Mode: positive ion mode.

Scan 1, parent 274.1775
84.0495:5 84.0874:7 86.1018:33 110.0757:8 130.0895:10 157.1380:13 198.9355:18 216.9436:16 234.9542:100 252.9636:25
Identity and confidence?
Ion formula probably C12H24N3O4+. Another ion of the same compound would help confirm this. Some main peaks are unassigned, so the spectrum may be mixed. Retention time: 1.1 min.

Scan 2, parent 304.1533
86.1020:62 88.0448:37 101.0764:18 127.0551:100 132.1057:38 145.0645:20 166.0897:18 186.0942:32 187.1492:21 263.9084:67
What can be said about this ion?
Unknown. Retention time: 1.2 min.

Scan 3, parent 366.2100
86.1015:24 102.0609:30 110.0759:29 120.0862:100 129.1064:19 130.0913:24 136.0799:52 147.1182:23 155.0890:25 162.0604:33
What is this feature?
Tentative formulas, best first: C20H32NO3S+ 0.11. Retention time: 2.8 min.

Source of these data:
Species: Mus musculus
Instrument: impact
Preparation in this study: Frozen fecal pellets extracted with 50% methanol; reverse-phase C18 LC-MS on a Bruker maXis Impact QTOF, ESI positive mode.
Infection phase: post
Treatment: Trypanosoma cruzi infection (CL+Luc)
Health: Chagas disease (infected)
Method: LC-MS C18 positive ESI, maXis Impact
Latitude and longitude as deposited: 32.84 N, 117.26 W
Time: day 64 post-infection
Material: feces
Extract: 50% methanol
Repository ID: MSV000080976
